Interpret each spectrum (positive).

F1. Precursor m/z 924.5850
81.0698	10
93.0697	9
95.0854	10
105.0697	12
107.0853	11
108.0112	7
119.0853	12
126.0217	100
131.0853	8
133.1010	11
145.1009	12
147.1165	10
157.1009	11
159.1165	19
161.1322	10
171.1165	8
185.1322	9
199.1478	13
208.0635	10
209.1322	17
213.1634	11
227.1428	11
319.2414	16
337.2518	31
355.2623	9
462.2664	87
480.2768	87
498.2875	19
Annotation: Fragments with one fitting formula: 171.1165 C13H15+, 161.1322 C12H17+, 159.1165 C12H15+, 157.1009 C12H13+, 147.1165 C11H15+, 145.1009 C11H13+, 133.1010 C10H13+, 131.0853 C10H11+, 119.0853 C9H11+, 107.0853 C8H11+, 105.0697 C8H9+, 95.0854 C7H11+, 93.0697 C7H9+, 81.0698 C6H9+. tR 2.7 min.

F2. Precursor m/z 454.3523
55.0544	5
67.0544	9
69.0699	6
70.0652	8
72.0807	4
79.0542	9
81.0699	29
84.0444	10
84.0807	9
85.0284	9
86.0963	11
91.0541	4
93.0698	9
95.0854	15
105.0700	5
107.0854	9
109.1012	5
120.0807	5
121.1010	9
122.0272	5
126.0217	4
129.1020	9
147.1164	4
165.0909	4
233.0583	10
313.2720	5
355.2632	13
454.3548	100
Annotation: A weak lead: CAR 19:2;O, C26H47NO5, [M+H]+. Confidence 0.53. tR 2.7 min.
Fragment ions: 454.3548 C26H48NO5+ (precursor); 355.2632 C24H35O2+ loss of C2H13NO3; 165.0909 C10H13O2+; 147.1164 C11H15+; 121.1010 C9H13+; 120.0807 C8H10N+; 109.1012 C8H13+; 107.0854 C8H11+; 105.0700 C8H9+; 95.0854 C7H11+; 93.0698 C7H9+; 91.0541 C7H7+; 86.0963 C5H12N+; 85.0284 C4H5O2+; 84.0807 C5H10N+; 84.0444 C4H6NO+; 81.0699 C6H9+; 79.0542 C6H7+; 72.0807 C4H10N+; 70.0652 C4H8N+; 69.0699 C5H9+; 67.0544 C5H7+; 55.0544 C4H7+

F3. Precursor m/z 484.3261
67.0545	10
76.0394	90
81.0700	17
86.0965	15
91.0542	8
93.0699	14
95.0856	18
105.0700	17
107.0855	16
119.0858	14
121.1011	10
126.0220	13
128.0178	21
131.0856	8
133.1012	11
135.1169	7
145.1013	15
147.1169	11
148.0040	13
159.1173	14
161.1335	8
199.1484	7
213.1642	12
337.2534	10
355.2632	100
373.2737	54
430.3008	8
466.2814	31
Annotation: Ion formula probably C26H46NO7+. Confidence 0.58. tR 2.8 min.
Fragment ions: 373.2737 C24H37O3+; 355.2632 C24H35O2+; 337.2534 C24H33O+; 213.1642 C16H21+; 199.1484 C15H19+; 159.1173 C12H15+; 147.1169 C11H15+; 145.1013 C11H13+; 135.1169 C10H15+; 133.1012 C10H13+; 131.0856 C10H11+; 121.1011 C9H13+; 119.0858 C9H11+; 107.0855 C8H11+; 105.0700 C8H9+; 95.0856 C7H11+; 93.0699 C7H9+; 91.0542 C7H7+; 86.0965 C5H12N+; 81.0700 C6H9+; 76.0394 C2H6NO2+; 67.0545 C5H7+

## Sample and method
Sample origin: Mus musculus
MS platform: Q Exactive
Preparation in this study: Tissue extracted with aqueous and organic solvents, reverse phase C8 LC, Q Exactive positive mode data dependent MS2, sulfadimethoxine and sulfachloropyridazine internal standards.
Run details: method: C8 reverse phase, positive mode, Q Exactive ddMS2; health: healthy; setting: ileum; material: small intestine tissue; distance from anus: 15 cm; treatment: uninfected control; time: 89 days post infection
Dataset: Mice GIMap Small-Intestine Positive
Repository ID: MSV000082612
